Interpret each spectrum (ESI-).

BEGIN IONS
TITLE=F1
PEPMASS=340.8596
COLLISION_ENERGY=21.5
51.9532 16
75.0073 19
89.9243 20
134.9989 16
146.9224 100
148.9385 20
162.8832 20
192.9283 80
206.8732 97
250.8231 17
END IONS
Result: Likely inorganic or metal-containing ion. Retention 258 s.

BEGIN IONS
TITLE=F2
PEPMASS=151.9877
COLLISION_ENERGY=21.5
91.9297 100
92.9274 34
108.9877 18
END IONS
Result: Likely inorganic or metal-containing ion. Retention 253 s.

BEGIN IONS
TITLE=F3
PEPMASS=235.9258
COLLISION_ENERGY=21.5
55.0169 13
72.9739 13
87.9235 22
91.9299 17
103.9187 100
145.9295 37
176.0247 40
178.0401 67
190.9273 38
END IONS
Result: Likely inorganic or metal-containing ion. Retention 261 s.

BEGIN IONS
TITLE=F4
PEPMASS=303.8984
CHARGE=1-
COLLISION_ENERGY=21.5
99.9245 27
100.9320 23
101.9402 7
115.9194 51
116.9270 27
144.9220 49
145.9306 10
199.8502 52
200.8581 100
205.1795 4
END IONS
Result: Likely inorganic or metal-containing ion. Retention 254 s.

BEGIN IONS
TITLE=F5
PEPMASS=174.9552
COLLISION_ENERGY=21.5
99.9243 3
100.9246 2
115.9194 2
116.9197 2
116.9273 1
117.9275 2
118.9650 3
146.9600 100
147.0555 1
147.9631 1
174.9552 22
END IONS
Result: Likely inorganic or metal-containing ion. Retention 256 s.

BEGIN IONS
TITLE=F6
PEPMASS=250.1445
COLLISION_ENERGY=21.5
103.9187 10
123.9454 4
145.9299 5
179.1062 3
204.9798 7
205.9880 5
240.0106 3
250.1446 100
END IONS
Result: Likely inorganic or metal-containing ion. The spectrum may be mixed. Retention 256 s.

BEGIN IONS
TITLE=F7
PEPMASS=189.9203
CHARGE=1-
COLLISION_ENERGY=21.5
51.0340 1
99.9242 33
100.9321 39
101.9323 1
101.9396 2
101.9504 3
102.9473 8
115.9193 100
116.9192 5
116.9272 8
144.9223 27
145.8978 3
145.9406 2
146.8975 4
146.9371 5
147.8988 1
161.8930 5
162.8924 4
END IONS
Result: Likely inorganic or metal-containing ion. Retention 259 s.

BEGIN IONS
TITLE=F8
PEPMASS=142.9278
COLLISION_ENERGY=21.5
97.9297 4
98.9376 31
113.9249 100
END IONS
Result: Likely inorganic or metal-containing ion. This scan alone may not settle the call. Retention 257 s.

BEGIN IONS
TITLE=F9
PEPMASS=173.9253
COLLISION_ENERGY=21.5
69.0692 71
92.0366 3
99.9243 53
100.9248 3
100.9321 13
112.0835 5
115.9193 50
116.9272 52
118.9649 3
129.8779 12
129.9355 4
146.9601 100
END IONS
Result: Likely inorganic or metal-containing ion. Retention 259 s.

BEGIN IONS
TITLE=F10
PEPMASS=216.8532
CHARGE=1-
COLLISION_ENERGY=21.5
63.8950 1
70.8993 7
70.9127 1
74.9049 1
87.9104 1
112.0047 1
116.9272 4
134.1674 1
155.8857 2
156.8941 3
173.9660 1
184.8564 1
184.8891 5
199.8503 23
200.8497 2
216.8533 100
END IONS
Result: Likely inorganic or metal-containing ion. Retention 259 s.

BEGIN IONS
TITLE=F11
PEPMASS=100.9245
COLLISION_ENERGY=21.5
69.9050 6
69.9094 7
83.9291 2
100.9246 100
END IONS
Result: Likely inorganic or metal-containing ion. The spectrum may be mixed. Retention 256 s.

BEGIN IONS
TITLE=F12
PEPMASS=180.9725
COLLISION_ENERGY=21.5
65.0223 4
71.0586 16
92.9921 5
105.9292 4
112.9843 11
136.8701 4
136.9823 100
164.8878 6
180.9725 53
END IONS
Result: Likely inorganic or metal-containing ion. Retention 256 s.

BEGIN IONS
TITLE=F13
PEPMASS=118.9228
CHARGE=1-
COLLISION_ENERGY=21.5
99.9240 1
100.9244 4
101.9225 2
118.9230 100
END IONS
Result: Likely inorganic or metal-containing ion. Retention 254 s.

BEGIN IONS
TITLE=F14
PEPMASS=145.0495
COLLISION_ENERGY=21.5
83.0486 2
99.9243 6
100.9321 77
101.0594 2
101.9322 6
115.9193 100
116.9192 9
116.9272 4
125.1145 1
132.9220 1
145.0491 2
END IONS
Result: Likely inorganic or metal-containing ion. The spectrum may be mixed. Retention 254 s.

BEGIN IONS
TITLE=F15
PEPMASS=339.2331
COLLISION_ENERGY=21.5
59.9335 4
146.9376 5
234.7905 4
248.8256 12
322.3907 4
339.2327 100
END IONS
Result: Composition C23H31O2-; not identified further. This scan alone may not settle the call. Retention 258 s.

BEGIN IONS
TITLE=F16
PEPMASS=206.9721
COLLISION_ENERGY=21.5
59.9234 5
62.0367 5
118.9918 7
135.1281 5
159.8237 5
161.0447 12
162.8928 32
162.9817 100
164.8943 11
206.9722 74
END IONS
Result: Likely inorganic or metal-containing ion. The spectrum may be mixed. Retention 260 s.

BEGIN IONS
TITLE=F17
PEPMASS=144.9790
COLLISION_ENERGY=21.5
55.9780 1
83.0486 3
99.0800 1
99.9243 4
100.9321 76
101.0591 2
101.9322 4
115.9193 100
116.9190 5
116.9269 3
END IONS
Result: Likely inorganic or metal-containing ion. The spectrum may be mixed. Retention 253 s.

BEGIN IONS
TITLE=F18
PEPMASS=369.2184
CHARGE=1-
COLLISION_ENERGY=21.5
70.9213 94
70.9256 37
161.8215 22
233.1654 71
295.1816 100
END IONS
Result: Ion formula probably C22H29N2O3-. This scan alone may not settle the call. Retention 260 s.
Fragment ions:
295.1816 C19H23N2O- (loss of C3H6O2)
233.1654 C14H21N2O-

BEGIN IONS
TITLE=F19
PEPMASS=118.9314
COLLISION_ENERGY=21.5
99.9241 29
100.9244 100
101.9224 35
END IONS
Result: Likely inorganic or metal-containing ion. The spectrum may be mixed. Retention 253 s.

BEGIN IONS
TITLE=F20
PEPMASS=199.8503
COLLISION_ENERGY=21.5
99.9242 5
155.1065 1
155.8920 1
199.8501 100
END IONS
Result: Likely inorganic or metal-containing ion. This scan alone may not settle the call. Retention 259 s.

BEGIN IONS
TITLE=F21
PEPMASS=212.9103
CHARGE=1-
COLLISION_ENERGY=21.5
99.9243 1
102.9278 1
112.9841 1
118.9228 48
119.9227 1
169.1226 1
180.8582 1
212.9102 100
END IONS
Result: Likely inorganic or metal-containing ion. Retention 254 s.

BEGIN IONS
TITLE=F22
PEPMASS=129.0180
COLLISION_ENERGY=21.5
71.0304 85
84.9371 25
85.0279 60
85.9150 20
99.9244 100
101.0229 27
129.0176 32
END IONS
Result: Likely inorganic or metal-containing ion. This scan alone may not settle the call. The spectrum may be mixed. Retention 255 s.

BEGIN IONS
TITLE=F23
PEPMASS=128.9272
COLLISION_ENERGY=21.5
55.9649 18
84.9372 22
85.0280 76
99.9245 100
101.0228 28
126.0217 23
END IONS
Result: Likely inorganic or metal-containing ion. This scan alone may not settle the call. The spectrum may be mixed. Retention 253 s.

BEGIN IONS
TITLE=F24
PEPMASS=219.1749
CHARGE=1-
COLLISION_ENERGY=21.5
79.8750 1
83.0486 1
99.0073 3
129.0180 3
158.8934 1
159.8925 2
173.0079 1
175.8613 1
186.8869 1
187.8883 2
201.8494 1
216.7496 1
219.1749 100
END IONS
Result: Ion formula probably C15H23O-. This scan alone may not settle the call. Retention 260 s.

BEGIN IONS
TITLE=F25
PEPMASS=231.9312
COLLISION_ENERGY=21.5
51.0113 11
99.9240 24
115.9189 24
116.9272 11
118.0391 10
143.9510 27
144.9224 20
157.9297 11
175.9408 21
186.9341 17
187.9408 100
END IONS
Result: Likely inorganic or metal-containing ion. Retention 260 s.

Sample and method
Sample origin: Solanum lycopersicum
Instrument: Thermo Q Exactive Plus Orbitrap
Study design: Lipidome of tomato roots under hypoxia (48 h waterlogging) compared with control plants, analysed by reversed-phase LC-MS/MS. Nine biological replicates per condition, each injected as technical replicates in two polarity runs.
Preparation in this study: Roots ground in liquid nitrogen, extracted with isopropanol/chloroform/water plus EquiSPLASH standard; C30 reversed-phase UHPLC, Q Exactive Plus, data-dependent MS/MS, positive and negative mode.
Strain: Moneymaker
Treatment: hypoxia (48 h waterlogging)
Method: C30 reversed phase, negative mode
Extract: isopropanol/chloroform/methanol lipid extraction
Material: roots
Title: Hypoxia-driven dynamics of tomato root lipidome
